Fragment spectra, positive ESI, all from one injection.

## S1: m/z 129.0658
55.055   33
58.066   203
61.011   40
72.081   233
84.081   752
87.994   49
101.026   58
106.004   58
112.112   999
Ion C5H9N2O2+, likely [M+H]+ of C5H8N2O2; structure open. Some main peaks are unassigned, so the spectrum may be mixed. Observed at 79 s.

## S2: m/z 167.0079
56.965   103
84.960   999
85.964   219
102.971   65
Likely inorganic or metal-containing ion. Estimated probability 0.80. Observed at 89 s.

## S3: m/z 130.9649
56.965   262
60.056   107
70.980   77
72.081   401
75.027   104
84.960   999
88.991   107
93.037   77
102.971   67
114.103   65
Reads as calcium adduct ion (CaC2H3O4+). Estimated probability 0.79. Observed at 94 s.

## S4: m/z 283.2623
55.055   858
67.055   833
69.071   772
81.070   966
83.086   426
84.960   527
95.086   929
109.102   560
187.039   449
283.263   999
Ion C18H35O2+, likely [M+H]+ of C18H34O2; structure open. Estimated probability 0.78. Observed at 260 s.
Peak formulas, by exact mass: 283.263 precursor; 109.102 C8H13+; 95.086 C7H11+; 83.086 C6H11+; 81.070 C6H9+; 69.071 C5H9+; 67.055 C5H7+; 55.055 C4H7+

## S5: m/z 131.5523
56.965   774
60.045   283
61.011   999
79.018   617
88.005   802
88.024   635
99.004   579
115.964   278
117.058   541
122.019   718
Unknown. Observed at 332 s.

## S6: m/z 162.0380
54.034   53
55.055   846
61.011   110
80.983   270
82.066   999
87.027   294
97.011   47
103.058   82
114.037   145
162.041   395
Ion C6H12NS2+, likely [M+H]+ of C6H11NS2; structure open. Class: Isothiocyanates. Estimated probability 0.83. Observed at 350 s.
Ranked candidates for C6H11NS2 [M+H]+: 0.12 Erucin, CSCCCCN=C=S; 0.88 not listed
Peak formulas, by exact mass: 162.041 precursor; 114.037 C5H8NS+ loss of CH4S; 103.058 C5H11S+ loss of CHNS; 97.011 C5H5S+ loss of CH7NS; 87.027 C4H7S+ loss of C2H5NS; 82.066 C5H8N+ loss of CH4S2; 80.983 CH5S2+ loss of C5H7N; 61.011 C2H5S+; 55.055 C4H7+; 54.034 C3H4N+

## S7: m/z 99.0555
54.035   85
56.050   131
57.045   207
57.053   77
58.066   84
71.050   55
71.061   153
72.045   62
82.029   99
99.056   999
Ion C4H7N2O+, likely [M+H]+ of C4H6N2O; structure open. Estimated probability 0.89. Observed at 527 s.
Ranked candidates for C4H6N2O [M+H]+: 0.07 3-amino-1,3-dihydropyrrol-2-one, NC1C=CNC1=O; 0.04 4,6-dihydro-1H-pyridazin-5-one, O=C1CC=NNC1; 0.03 2,5-diazabicyclo[2.2.0]hexan-3-one, O=C1NC2CNC12; 0.03 4-iminopyrrolidin-2-one, N=C1CNC(=O)C1; 0.03 1,5-diazaspiro[2.3]hexan-4-one, O=C1NCC12CN2; 0.80 not listed
Peak formulas, by exact mass: 99.056 precursor; 82.029 C4H4NO+ loss of NH3; 72.045 C3H6NO+ loss of HCN; 71.061 C3H7N2+ loss of CO; 57.045 C2H5N2+ loss of C2H2O; 56.050 C3H6N+ loss of HNCO; 54.035 C3H4N+ loss of CH3NO

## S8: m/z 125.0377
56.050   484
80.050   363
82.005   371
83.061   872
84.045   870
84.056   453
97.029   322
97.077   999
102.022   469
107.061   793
Not annotated. Observed at 561 s.

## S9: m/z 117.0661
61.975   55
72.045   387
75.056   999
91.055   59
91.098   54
Ion C4H9N2O2+, likely [M+H]+ of C4H8N2O2; structure open. A better scan would help confirm this. Estimated probability 0.80. Observed at 633 s.
Ranked candidates for C4H8N2O2 [M+H]+: 0.12 N-Acetylglycinamide, CC(=O)NCC(N)=O; 0.10 CC(=O)NNC(C)=O; 0.78 not listed
Peak formulas, by exact mass: 75.056 C2H7N2O+ loss of C2H2O; 72.045 C3H6NO+ loss of CH3NO

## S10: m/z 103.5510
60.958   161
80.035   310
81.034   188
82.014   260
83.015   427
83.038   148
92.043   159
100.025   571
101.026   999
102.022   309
Unassigned. Observed at 725 s.

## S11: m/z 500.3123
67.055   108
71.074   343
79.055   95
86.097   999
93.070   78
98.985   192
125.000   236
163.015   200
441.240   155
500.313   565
Tentatively the lipid LPC 18:3 (C26H48NO7P, [M+H-H2O]+). Estimated probability 0.51. Observed at 748 s.
Peak formulas, by exact mass: 500.313 precursor; 163.015 C5H8O4P+; 125.000 C2H6O4P+; 98.985 H4O4P+; 93.070 C7H9+; 86.097 C5H12N+; 79.055 C6H7+; 67.055 C5H7+

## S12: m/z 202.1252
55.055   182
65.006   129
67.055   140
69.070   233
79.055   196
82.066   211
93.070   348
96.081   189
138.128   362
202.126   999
Tentatively 9-methanesulfinylnonanenitrile, C[S+]([O-])CCCCCCCCC#N (C10H19NOS, [M+H]+). Class: Sulfoxides. Estimated probability 0.65. Observed at 825 s.
Ranked candidates for C10H19NOS [M+H]+: 0.65 9-methanesulfinylnonanenitrile, C[S+]([O-])CCCCCCCCC#N; 0.35 not listed
Peak formulas, by exact mass: 202.126 precursor; 138.128 C9H16N+ loss of CH4OS; 96.081 C6H10N+; 93.070 C7H9+; 82.066 C5H8N+; 79.055 C6H7+; 69.070 C5H9+; 67.055 C5H7+; 65.006 CH5OS+; 55.055 C4H7+

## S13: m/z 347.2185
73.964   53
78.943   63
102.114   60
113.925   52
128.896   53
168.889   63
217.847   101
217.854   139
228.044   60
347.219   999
Ion formula C19H32NaO4+; adduct and structure open. This ion alone may not settle the call. Observed at 842 s.

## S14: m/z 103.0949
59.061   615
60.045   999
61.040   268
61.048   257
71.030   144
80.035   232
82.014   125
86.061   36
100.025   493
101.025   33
Unassigned. Observed at 896 s.

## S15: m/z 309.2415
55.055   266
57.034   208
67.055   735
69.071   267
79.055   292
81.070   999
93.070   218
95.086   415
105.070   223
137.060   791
Tentatively the lipid MG 16:2 (C19H34O4, [M+H-H2O]+). Estimated probability 0.56. Observed at 908 s.
Peak formulas, by exact mass: 137.060 C8H9O2+; 105.070 C8H9+; 95.086 C7H11+; 93.070 C7H9+; 81.070 C6H9+; 79.055 C6H7+; 69.071 C5H9+; 67.055 C5H7+; 57.034 C3H5O+; 55.055 C4H7+

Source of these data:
Species: Arabidopsis thaliana
Acquired on: Q Exactive
Study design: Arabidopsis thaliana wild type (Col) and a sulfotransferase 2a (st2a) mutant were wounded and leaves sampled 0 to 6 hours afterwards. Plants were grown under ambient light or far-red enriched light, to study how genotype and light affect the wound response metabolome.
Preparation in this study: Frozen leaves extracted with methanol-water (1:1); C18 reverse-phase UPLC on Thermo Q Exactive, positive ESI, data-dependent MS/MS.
Run details: method: C18 reverse phase, positive ESI, Q Exactive; treatment: wounding; time: 0 h after wounding; extract: methanol-water (1:1); material: leaves; genotype: wild type (Col); setting: far-red enriched light
Study: Athaliana WT mutant 0-6h positive mode
